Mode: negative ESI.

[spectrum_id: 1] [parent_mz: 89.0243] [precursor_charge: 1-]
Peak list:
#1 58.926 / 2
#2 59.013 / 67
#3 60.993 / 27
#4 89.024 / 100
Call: Likely formula C3H6O3 ([M-H]-, ion C3H5O3-). A better scan would help confirm this. RT = 29.1 min.
Chance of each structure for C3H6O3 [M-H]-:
0.44 3-hydroxypropionic acid, O=C(O)CCO
0.12 Dihydroxyacetone, O=C(CO)CO
0.03 oxetane-2,2-diol, OC1(O)CCO1
0.41 other
Peak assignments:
59.013: C2H3O2- (CH2O lost)
60.993: CHO3- (C2H4 lost)
89.024: C3H5O3- precursor

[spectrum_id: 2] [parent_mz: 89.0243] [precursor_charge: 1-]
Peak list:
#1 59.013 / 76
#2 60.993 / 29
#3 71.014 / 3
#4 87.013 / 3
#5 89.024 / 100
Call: Likely formula C3H6O3 ([M-H]-, ion C3H5O3-). RT = 29.6 min.
Chance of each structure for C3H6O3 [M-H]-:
0.49 3-hydroxypropionic acid, O=C(O)CCO
0.14 Dihydroxyacetone, O=C(CO)CO
0.03 oxetane-2,2-diol, OC1(O)CCO1
0.34 other
Peak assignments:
59.013: C2H3O2- (CH2O lost)
60.993: CHO3- (C2H4 lost)
89.024: C3H5O3- precursor

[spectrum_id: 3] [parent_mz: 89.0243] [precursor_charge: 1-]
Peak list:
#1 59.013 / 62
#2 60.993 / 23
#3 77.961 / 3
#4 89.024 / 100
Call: Best ion formula, uncertain: C3H5O3-. RT = 28.9 min.
Peak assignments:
59.013: C2H3O2- (CH2O lost)
60.993: CHO3- (C2H4 lost)
89.024: C3H5O3- precursor

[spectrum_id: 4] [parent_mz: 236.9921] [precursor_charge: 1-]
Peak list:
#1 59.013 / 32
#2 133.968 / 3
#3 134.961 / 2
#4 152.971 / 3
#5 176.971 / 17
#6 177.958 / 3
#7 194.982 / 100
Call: Reads as inorganic or metal-containing ion. RT = 29.4 min

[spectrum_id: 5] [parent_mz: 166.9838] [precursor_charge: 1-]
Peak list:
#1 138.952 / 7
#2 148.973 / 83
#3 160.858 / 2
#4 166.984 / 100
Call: Likely iron adduct ion: FeC3H11O2S-. A better scan would help confirm this. RT = 29.2 min

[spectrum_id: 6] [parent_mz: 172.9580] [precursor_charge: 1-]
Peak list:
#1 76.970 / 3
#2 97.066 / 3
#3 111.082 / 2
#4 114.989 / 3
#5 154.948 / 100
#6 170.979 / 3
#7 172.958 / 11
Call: Reads as inorganic or metal-containing ion. RT = 28.9 min

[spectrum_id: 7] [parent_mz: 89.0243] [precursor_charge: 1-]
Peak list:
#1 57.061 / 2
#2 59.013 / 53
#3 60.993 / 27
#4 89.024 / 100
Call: Likely formula C3H6O3 ([M-H]-, ion C3H5O3-). RT = 29.2 min.
Chance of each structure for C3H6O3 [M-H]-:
0.49 3-hydroxypropionic acid, O=C(O)CCO
0.14 Dihydroxyacetone, O=C(CO)CO
0.03 oxetane-2,2-diol, OC1(O)CCO1
0.34 other
Peak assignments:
59.013: C2H3O2- (CH2O lost)
60.993: CHO3- (C2H4 lost)
89.024: C3H5O3- precursor

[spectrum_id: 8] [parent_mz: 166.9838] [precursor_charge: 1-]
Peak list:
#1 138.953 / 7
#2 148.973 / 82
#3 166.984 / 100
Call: Likely iron adduct ion: FeC3H11O2S-. A better scan would help confirm this. RT = 29.5 min

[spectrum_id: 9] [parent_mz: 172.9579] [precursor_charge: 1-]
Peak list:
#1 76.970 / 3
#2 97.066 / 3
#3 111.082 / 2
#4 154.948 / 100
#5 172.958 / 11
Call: Reads as inorganic or metal-containing ion. RT = 29.3 min

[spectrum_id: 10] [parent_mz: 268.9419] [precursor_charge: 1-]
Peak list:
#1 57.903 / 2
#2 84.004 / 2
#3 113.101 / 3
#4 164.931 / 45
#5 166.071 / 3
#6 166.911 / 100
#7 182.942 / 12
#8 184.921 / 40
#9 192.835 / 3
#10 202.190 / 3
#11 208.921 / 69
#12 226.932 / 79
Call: Reads as inorganic or metal-containing ion. RT = 29.7 min

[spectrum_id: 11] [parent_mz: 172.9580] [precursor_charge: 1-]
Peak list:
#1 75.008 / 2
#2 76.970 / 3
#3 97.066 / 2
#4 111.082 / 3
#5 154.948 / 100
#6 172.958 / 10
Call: Reads as inorganic or metal-containing ion. RT = 29.7 min

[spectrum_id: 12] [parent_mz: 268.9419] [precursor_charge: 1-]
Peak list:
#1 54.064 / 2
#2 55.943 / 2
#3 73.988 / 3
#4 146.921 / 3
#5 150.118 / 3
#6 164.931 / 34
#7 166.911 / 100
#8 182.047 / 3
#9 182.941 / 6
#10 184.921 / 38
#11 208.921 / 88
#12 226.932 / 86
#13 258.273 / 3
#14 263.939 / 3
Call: Reads as inorganic or metal-containing ion. RT = 29.6 min

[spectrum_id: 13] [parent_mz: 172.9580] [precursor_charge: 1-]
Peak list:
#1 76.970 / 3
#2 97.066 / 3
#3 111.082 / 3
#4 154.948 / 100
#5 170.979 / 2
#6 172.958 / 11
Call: Reads as inorganic or metal-containing ion. RT = 29.0 min

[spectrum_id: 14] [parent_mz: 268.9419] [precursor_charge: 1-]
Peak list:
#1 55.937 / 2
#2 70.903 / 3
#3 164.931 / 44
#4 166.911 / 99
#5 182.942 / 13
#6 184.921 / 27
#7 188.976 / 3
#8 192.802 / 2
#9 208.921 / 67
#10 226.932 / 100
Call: Reads as inorganic or metal-containing ion. RT = 29.3 min

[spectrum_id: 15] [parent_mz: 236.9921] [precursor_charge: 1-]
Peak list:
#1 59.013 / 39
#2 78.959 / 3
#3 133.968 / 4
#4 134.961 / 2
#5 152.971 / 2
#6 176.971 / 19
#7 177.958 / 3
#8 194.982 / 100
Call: Reads as inorganic or metal-containing ion. RT = 29.6 min

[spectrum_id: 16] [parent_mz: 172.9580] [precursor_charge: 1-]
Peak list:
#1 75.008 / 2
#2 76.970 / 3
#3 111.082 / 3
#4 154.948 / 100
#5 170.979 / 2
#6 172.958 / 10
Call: Reads as inorganic or metal-containing ion. RT = 29.4 min

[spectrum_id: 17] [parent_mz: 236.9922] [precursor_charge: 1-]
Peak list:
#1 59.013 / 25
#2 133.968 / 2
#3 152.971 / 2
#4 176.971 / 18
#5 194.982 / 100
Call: Reads as inorganic or metal-containing ion. RT = 29.0 min

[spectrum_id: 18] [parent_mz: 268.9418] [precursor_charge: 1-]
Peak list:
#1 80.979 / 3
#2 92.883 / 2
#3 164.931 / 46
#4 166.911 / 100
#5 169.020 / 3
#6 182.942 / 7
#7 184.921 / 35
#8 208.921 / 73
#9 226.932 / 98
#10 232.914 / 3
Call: Reads as inorganic or metal-containing ion. RT = 29.0 min

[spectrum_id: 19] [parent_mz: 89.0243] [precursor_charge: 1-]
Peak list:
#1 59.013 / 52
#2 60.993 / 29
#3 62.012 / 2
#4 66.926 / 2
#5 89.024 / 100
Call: Best ion formula, uncertain: C3H5O3-. RT = 29.4 min.
Peak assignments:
59.013: C2H3O2- (CH2O lost)
60.993: CHO3- (C2H4 lost)
89.024: C3H5O3- precursor

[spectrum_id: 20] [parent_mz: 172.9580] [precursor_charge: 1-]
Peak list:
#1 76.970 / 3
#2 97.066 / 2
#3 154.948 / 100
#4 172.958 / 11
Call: Reads as inorganic or metal-containing ion. RT = 29.5 min

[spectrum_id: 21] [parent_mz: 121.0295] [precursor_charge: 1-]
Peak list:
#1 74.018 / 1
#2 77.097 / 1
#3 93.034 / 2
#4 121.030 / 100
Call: Composition C7H5O2-; not identified further. RT = 28.9 min

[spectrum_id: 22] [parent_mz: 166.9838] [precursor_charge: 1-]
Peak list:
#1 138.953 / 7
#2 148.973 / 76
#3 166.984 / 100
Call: Likely iron adduct ion: FeC3H11O2S-. A better scan would help confirm this. RT = 29.7 min

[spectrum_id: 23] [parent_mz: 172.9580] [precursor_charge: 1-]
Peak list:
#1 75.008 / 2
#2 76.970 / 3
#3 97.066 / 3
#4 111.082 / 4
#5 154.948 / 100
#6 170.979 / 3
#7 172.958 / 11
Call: Reads as inorganic or metal-containing ion. RT = 29.2 min

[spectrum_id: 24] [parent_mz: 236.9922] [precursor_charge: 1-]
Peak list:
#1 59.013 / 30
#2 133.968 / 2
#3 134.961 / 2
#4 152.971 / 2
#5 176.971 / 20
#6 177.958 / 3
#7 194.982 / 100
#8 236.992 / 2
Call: Reads as inorganic or metal-containing ion. RT = 29.2 min

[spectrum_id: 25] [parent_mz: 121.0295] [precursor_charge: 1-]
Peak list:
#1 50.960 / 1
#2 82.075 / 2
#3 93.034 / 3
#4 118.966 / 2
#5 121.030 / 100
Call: Composition C7H5O2-; not identified further. RT = 29.4 min

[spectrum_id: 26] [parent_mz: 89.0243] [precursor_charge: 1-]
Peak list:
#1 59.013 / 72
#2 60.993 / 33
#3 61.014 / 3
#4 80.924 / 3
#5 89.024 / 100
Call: Best ion formula, uncertain: C3H5O3-. RT = 29.7 min.
Chance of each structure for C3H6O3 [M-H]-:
0.10 2-methyloxirane-2,3-diol, CC1(O)OC1O
0.05 Methoxyacetic acid, COCC(=O)O
0.04 oxetane-2,2-diol, OC1(O)CCO1
0.81 other
Peak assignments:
59.013: C2H3O2- (CH2O lost)
60.993: CHO3- (C2H4 lost)
89.024: C3H5O3- precursor

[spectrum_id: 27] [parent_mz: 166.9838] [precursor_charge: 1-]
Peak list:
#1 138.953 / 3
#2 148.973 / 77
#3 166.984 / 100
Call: Reads as inorganic or metal-containing ion. RT = 29.3 min

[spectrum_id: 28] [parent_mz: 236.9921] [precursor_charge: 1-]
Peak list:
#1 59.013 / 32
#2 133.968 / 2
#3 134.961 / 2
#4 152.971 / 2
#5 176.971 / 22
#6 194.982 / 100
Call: Reads as inorganic or metal-containing ion. RT = 29.1 min

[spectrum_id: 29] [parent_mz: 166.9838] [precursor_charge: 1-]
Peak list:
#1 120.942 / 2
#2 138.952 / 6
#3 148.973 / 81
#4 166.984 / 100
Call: Likely iron adduct ion: FeC3H11O2S-. RT = 29.0 min

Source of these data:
Source: Mus musculus
MS platform: Thermo Exactive Plus Orbitrap
Preparation in this study: BMDMs stimulated 9 h, harvested in cold saline; three-phase chloroform/methanol/water extraction, aqueous phase dried; HILIC amide column, Q Exactive Orbitrap, positive and negative mode, data-dependent MS2.
Sample metadata: material: bone marrow-derived macrophages; genotype: wild type; time: 9 h; treatment: medium control (no LPS, complete medium); method: HILIC, negative mode
Study: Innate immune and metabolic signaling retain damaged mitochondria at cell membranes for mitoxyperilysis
